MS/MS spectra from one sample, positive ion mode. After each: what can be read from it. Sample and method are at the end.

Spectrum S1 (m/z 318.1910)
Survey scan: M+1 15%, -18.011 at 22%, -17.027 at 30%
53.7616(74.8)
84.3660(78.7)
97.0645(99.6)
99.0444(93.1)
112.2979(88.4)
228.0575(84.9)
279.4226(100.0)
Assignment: The ion is C15H28NO6+. Some main peaks are unassigned, so the spectrum may be mixed. RT 12.0 min. CE 30.

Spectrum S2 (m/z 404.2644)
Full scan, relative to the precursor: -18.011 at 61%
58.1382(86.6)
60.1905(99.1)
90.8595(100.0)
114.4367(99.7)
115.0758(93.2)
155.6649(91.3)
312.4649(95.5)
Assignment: Ion formula probably C20H38NO7+. This ion alone may not settle the call. Some main peaks are unassigned, so the spectrum may be mixed. RT 12.1 min. CE 30.

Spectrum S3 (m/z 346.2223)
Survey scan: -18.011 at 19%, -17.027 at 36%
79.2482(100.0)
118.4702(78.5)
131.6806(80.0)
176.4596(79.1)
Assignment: Ion formula probably C17H32NO6+. This scan alone may not settle the call. Some main peaks are unassigned, so the spectrum may be mixed. RT 12.0 min. CE 30.

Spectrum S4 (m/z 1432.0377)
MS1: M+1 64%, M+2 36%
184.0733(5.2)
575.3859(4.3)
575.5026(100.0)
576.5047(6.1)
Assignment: The ion is C78H149N2O16P2+. This ion alone may not settle the call. Some main peaks are unassigned, so the spectrum may be mixed. RT 12.0 min. CE 30.

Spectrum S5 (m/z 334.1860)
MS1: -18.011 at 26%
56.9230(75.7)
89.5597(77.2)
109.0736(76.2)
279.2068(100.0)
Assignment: Ion formula probably C15H28NO7+. This scan alone may not settle the call. Some main peaks are unassigned, so the spectrum may be mixed. RT 12.0 min. CE 30.

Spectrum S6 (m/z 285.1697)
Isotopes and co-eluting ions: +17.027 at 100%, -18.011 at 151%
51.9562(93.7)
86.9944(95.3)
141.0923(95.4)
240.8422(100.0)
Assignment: The ion is C15H25O5+. This ion alone may not settle the call. Some main peaks are unassigned, so the spectrum may be mixed. RT 12.0 min. CE 30.

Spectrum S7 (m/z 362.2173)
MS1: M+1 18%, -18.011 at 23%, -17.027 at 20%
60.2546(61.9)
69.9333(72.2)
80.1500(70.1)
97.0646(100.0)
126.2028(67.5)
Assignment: The ion is C17H32NO7+. This scan alone may not settle the call. Some main peaks are unassigned, so the spectrum may be mixed. RT 12.1 min. CE 30.

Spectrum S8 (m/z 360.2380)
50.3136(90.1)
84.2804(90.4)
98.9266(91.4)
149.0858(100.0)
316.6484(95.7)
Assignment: Ion formula probably C18H34NO6+. This ion alone may not settle the call. Some main peaks are unassigned, so the spectrum may be mixed. The spectrum may be mixed. RT 12.1 min. CE 30.

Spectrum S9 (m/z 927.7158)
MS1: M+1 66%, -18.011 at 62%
184.0730(100.0) <C5H15NO4P+>
204.2617(5.5)
810.5974(8.5) <C46H85NO8P+>
Assignment: Likely the lipid PC 44:4;O (C52H96NO9P, [M+NH4]+). Confidence 0.82. RT 12.0 min. CE 30.

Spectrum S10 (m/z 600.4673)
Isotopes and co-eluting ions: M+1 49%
67.0541(40.5) <C5H7+>
69.0700(55.2) <C5H9+>
81.0699(42.4) <C6H9+>
83.0855(65.6) <C6H11+>
89.0597(47.2) <C4H9O2+>
95.0851(100.0) <C7H11+>
97.0645(33.9) <C6H9O+>
109.1010(85.8) <C8H13+>
133.0858(61.5) <C6H13O3+>
328.4042(32.9)
Assignment: Tentatively Polidocanol, CCCCCCCCCCCCOCCOCCOCCOCCOCCOCCOCCOCCOCCO or a related isomer (C30H62O10, [M+NH4]+). Confidence 0.53. RT 12.1 min. CE 30.
Structure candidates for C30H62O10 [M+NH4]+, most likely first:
Polidocanol, CCCCCCCCCCCCOCCOCCOCCOCCOCCOCCOCCOCCOCCO 0.53
other 0.47

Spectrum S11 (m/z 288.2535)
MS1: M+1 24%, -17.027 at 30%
67.1828(37.0)
106.0858(100.0) <C4H12NO2+>
136.7340(47.9)
227.2001(40.1) <C14H27O2+ (loss of C2H7NO)>
Assignment: [M+H]+ of C16H33NO3; probably Lauryl diethanolamide, CCCCCCCCCCCC(=O)N(CCO)CCO or a near isomer. Class: Fatty Acyls. Confidence 0.83. RT 12.1 min. CE 30.
Structure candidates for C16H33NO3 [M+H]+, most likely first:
Lauryl diethanolamide, CCCCCCCCCCCC(=O)N(CCO)CCO 0.43
other 0.57

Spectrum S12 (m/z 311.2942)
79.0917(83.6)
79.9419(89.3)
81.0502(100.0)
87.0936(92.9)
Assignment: Ion formula probably C20H39O2+. Some main peaks are unassigned, so the spectrum may be mixed. The spectrum may be mixed. RT 12.0 min. CE 30.

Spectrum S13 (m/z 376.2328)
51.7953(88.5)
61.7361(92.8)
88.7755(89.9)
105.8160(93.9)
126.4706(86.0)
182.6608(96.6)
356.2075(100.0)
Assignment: Ion formula probably C18H34NO7+. This scan alone may not settle the call. Some main peaks are unassigned, so the spectrum may be mixed. The spectrum may be mixed. RT 12.0 min. CE 30.

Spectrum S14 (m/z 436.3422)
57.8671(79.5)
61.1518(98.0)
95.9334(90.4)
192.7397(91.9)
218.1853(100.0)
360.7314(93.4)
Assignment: Ion formula probably C26H46NO4+. Some main peaks are unassigned, so the spectrum may be mixed. The spectrum may be mixed. RT 12.0 min. CE 30.

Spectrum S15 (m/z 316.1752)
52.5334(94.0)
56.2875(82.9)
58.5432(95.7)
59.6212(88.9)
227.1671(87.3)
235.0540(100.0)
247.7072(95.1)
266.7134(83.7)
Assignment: Ion formula probably C15H26NO6+. This scan alone may not settle the call. Some main peaks are unassigned, so the spectrum may be mixed. The spectrum may be mixed. RT 12.0 min. CE 30.

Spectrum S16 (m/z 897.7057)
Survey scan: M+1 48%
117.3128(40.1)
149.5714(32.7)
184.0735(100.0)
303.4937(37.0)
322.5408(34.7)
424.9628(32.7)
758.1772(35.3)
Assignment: Ion formula probably C51H98N2O8P+. RT 12.0 min. CE 30.

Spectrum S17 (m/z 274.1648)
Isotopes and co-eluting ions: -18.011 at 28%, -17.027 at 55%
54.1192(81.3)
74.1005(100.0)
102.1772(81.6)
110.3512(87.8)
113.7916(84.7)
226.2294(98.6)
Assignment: Ion formula probably C13H24NO5+. This scan alone may not settle the call. Some main peaks are unassigned, so the spectrum may be mixed. RT 12.0 min. CE 30.

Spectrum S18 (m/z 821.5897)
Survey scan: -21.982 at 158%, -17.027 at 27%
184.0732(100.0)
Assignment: Ion formula probably C47H83NO8P+. RT 12.1 min. CE 30.

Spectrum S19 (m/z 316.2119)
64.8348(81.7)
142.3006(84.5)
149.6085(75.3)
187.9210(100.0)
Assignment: Ion formula probably C16H30NO5+. This scan alone may not settle the call. Some main peaks are unassigned, so the spectrum may be mixed. The spectrum may be mixed. RT 12.1 min. CE 30.

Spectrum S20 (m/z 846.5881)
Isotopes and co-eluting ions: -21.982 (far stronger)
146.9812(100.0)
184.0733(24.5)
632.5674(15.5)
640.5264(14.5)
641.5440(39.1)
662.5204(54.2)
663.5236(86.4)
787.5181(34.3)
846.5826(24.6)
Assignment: Ion formula probably C47H84NNaO8P+. The selected precursor is its M+2 isotope peak. Confidence 0.52. RT 12.0 min. CE 30.

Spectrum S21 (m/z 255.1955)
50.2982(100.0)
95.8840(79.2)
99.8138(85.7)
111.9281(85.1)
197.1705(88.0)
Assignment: Ion formula probably C15H27O3+. Some main peaks are unassigned, so the spectrum may be mixed. The spectrum may be mixed. RT 12.1 min. CE 30.

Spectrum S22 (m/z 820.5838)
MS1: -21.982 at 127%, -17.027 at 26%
184.0731(100.0) <C5H15NO4P+>
215.6349(4.3)
Assignment: Ion formula probably C47H83NO8P+. RT 12.0 min. CE 30.

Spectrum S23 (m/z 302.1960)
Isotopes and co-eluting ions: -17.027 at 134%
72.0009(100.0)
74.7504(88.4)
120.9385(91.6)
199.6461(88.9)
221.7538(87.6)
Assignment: Ion formula probably C15H28NO5+. This scan alone may not settle the call. Some main peaks are unassigned, so the spectrum may be mixed. RT 12.0 min. CE 30.

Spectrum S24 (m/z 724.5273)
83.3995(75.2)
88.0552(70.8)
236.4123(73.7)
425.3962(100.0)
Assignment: Ion formula probably C41H75NO7P+. This ion alone may not settle the call. Some main peaks are unassigned, so the spectrum may be mixed. RT 12.0 min. CE 30.

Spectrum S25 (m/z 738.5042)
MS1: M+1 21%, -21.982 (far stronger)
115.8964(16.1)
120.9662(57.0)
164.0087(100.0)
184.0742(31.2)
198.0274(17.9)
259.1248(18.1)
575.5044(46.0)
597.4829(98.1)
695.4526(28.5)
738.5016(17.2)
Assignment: The ion is C39H74NNaO8P+. RT 12.0 min. CE 30.

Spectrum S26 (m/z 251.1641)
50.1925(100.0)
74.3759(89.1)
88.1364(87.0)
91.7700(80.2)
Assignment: Ion formula probably C15H23O3+. This scan alone may not settle the call. Some main peaks are unassigned, so the spectrum may be mixed. The spectrum may be mixed. RT 12.0 min. CE 30.

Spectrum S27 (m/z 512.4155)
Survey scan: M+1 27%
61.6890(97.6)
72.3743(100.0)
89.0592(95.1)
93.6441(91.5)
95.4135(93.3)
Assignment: Ion formula probably C26H58NO8+. This scan alone may not settle the call. Some main peaks are unassigned, so the spectrum may be mixed. RT 12.0 min. CE 30.

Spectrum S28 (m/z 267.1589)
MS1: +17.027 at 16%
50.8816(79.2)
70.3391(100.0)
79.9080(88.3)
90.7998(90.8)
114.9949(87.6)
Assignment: The ion is C15H23O4+. This scan alone may not settle the call. Some main peaks are unassigned, so the spectrum may be mixed. RT 12.0 min. CE 30.

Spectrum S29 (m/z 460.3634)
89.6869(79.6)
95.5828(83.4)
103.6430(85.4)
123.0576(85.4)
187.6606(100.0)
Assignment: Ion formula probably C25H50NO6+. This scan alone may not settle the call. Some main peaks are unassigned, so the spectrum may be mixed. The spectrum may be mixed. RT 12.0 min. CE 30.

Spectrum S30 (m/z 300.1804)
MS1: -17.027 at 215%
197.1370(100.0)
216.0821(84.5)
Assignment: Ion formula probably C15H26NO5+. This ion alone may not settle the call. RT 12.0 min. CE 30.

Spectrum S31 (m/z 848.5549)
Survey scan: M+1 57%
162.9556(23.2) <C2H5KO4P+>
184.0733(100.0)
311.1761(19.4)
313.1047(18.6)
315.0322(15.9)
645.3644(17.0)
Assignment: Tentatively the lipid PC 38:4 (C46H84NO8P, [M+K]+). This ion alone may not settle the call. Confidence 0.58. RT 12.0 min. CE 30.

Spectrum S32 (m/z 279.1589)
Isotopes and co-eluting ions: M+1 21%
56.5838(12.4)
66.1952(14.4)
69.8845(12.7)
80.1924(15.2)
149.0227(100.0) <C8H5O3+>
Assignment: The ion is C16H23O4+. Class: Benzene and substituted derivatives. This scan alone may not settle the call. Confidence 0.98. RT 12.1 min. CE 30.
Structure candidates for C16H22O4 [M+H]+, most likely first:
Dibutyl phthalate, CCCCOC(=O)c1ccccc1C(=O)OCCCC 0.29
Diisobutyl phthalate, CC(C)COC(=O)c1ccccc1C(=O)OCC(C)C 0.09
Octyl hydrogen phthalate, CCCCCCCCOC(=O)c1ccccc1C(=O)O 0.06
2-(2-methylheptoxycarbonyl)benzoic acid, CCCCCC(C)COC(=O)c1ccccc1C(=O)O 0.04
other 0.52

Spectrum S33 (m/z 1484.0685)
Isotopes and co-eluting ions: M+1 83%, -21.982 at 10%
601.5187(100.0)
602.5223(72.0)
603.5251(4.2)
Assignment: Ion formula probably C82H153N2O16P2+. This ion alone may not settle the call. Some main peaks are unassigned, so the spectrum may be mixed. RT 12.1 min. CE 30.

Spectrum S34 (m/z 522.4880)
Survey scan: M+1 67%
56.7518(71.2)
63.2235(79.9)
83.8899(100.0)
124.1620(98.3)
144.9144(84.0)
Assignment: Ion formula probably C33H64NO3+. This scan alone may not settle the call. Some main peaks are unassigned, so the spectrum may be mixed. RT 12.0 min. CE 30.

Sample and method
Organism: Caenorhabditis elegans
Acquired on: Thermo Orbitrap ID-X Tribrid
Sample: genotype: wild type; method: positive mode lipidomics, C18; medium: NGM plates with OP50, 51 mM NaCl; time: day 1 adult; material: whole worms (day 1 adults); chromatography: Reversed phase; Thermo Accucore Vanquish C18+ UHPLC (100 x 2.1mm, 1.5um)
Title: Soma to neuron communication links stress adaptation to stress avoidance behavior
